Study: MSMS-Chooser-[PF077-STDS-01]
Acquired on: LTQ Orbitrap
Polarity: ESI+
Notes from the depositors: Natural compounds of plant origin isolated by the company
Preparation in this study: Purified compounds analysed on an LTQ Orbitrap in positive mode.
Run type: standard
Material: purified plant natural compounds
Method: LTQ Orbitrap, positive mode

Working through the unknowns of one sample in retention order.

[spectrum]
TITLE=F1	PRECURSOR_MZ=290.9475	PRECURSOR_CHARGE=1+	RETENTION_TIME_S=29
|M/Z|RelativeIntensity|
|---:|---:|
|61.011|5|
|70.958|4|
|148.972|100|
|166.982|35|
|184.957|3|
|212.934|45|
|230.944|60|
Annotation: Likely inorganic or metal-containing ion.

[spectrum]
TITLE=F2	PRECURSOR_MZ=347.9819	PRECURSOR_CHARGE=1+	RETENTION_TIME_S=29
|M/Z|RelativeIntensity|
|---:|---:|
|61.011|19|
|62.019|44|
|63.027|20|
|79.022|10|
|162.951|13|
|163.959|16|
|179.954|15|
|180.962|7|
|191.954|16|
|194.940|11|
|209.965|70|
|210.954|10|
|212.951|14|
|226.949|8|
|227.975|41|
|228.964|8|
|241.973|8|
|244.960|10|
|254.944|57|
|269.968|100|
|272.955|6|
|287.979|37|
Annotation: Likely inorganic or metal-containing ion.

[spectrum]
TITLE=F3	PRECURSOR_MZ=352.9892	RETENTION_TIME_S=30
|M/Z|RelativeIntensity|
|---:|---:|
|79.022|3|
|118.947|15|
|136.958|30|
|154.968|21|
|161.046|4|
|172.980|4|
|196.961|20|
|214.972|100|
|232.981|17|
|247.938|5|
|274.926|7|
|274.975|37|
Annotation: Likely inorganic or metal-containing ion.

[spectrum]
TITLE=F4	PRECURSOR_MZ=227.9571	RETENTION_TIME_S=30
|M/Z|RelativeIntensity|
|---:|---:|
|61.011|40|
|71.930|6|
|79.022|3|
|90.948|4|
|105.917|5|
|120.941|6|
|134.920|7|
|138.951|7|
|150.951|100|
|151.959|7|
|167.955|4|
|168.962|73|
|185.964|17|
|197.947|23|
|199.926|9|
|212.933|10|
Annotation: Likely inorganic or metal-containing ion.

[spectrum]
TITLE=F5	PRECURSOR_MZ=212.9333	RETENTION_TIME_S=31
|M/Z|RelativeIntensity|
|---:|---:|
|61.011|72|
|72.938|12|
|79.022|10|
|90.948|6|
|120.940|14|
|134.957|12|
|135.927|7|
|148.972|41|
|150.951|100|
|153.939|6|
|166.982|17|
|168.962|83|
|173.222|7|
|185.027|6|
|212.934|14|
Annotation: Likely inorganic or metal-containing ion.

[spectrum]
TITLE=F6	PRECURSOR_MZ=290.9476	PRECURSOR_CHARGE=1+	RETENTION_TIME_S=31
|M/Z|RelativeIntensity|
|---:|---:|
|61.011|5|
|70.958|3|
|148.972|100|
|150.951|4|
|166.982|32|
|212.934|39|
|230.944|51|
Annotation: Likely inorganic or metal-containing ion.

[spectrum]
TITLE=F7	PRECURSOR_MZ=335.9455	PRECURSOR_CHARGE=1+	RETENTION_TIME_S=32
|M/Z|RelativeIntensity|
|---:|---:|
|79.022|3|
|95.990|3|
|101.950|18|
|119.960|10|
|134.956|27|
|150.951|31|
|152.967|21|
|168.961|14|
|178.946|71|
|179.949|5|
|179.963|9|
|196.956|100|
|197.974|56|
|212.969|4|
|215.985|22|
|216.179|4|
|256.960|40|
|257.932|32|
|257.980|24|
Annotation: Likely inorganic or metal-containing ion.

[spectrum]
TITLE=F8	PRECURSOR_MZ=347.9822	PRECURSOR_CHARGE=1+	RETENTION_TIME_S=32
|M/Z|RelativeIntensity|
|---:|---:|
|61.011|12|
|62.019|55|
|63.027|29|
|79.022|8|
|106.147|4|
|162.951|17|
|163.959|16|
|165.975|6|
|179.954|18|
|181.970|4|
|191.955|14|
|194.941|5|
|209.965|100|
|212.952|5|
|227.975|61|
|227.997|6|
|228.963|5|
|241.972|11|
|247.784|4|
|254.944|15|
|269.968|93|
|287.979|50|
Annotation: Likely inorganic or metal-containing ion.
